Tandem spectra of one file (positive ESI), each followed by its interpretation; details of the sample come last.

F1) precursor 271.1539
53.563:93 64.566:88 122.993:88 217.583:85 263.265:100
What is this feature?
Tentative composition C14H23O5+. A better scan would help confirm this. Some main peaks are unassigned, so the spectrum may be mixed. The spectrum may be mixed. RT 1647 s. Energy setting: 30.

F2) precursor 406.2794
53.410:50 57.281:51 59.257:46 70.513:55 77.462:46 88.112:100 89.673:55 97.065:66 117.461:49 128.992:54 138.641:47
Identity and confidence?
Tentative composition C20H40NO7+. A better scan would help confirm this. Some main peaks are unassigned, so the spectrum may be mixed. The spectrum may be mixed. RT 1645 s. Energy setting: 30.

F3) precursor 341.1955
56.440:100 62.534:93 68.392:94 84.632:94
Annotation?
Tentative composition C18H29O6+. This ion alone may not settle the call. Some main peaks are unassigned, so the spectrum may be mixed. The spectrum may be mixed. RT 1646 s. Energy setting: 30.

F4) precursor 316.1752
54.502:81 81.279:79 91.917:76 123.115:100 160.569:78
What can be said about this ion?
Tentative composition C15H26NO6+. A better scan would help confirm this. Some main peaks are unassigned, so the spectrum may be mixed. The spectrum may be mixed. RT 1646 s. Energy setting: 30.

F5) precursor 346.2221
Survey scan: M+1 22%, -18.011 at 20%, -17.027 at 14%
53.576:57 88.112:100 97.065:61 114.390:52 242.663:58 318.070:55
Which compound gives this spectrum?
Tentative composition C17H32NO6+. Some main peaks are unassigned, so the spectrum may be mixed. RT 1647 s. Energy setting: 30.

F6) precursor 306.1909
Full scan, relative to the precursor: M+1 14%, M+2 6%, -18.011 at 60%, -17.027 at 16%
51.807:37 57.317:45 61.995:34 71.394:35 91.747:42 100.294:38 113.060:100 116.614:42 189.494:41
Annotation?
Composition C14H28NO6+; not identified further. A better scan would help confirm this. Some main peaks are unassigned, so the spectrum may be mixed. RT 1648 s. Energy setting: 30.

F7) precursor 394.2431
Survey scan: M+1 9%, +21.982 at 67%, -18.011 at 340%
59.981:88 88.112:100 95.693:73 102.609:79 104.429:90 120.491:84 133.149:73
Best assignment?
Tentative composition C18H36NO8+. This ion alone may not settle the call. Some main peaks are unassigned, so the spectrum may be mixed. RT 1645 s. Energy setting: 30.

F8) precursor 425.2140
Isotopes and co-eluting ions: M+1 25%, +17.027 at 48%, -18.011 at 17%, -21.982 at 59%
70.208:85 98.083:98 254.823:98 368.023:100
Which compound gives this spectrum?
Tentative composition C20H34NaO8+. This ion alone may not settle the call. Some main peaks are unassigned, so the spectrum may be mixed. RT 1647 s. Energy setting: 30.

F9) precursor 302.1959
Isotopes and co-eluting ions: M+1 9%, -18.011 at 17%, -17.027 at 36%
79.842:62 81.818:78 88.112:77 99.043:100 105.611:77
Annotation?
Composition C15H28NO5+; not identified further. Some main peaks are unassigned, so the spectrum may be mixed. RT 1646 s. Energy setting: 30.

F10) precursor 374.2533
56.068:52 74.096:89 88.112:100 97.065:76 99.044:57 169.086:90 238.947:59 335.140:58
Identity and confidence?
Tentative composition C19H36NO6+. Confidence 0.65. The spectrum may be mixed. RT 1645 s. Energy setting: 30.
Assigned peaks: 74.096: C4H12N+; 88.112: C5H14N+; 97.065: C6H9O+; 99.044: C5H7O2+; 169.086: C9H13O3+

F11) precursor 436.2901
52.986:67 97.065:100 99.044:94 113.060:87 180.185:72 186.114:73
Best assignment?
Tentative composition C21H42NO8+. This ion alone may not settle the call. Confidence 0.65. The spectrum may be mixed. RT 1647 s. Energy setting: 30.
Assigned peaks: 97.065: C6H9O+; 99.044: C5H7O2+; 113.060: C6H9O2+

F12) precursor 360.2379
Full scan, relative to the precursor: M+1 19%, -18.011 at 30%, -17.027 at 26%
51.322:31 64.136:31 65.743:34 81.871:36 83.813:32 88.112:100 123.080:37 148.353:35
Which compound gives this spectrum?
Composition C18H34NO6+; not identified further. Some main peaks are unassigned, so the spectrum may be mixed. RT 1648 s. Energy setting: 30.

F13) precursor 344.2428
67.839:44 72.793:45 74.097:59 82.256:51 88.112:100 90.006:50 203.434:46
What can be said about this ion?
Tentative composition C18H34NO5+. A better scan would help confirm this. Some main peaks are unassigned, so the spectrum may be mixed. The spectrum may be mixed. RT 1645 s. Energy setting: 30.

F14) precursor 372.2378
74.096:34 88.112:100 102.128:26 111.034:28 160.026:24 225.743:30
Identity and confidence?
Tentative composition C19H34NO6+. A better scan would help confirm this. Confidence 0.84. The spectrum may be mixed. RT 1645 s. Energy setting: 30.
Assigned peaks: 74.096: C4H12N+; 88.112: C5H14N+; 102.128: C6H16N+

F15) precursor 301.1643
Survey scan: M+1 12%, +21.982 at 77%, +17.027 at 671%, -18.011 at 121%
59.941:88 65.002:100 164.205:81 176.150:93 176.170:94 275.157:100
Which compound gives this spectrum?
Tentative composition C15H25O6+. A better scan would help confirm this. Some main peaks are unassigned, so the spectrum may be mixed. RT 1647 s. Energy setting: 30.

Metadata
Sample origin: Caenorhabditis elegans
Mass spectrometer: Thermo Orbitrap ID-X Tribrid
Study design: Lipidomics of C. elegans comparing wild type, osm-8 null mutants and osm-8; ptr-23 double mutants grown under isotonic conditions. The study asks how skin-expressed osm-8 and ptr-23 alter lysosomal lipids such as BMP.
Run details: medium: NGM plates with OP50, 51 mM NaCl; material: whole worms (day 1 adults); time: day 1 adult; method: positive mode lipidomics, C18; genotype: wild type
Project: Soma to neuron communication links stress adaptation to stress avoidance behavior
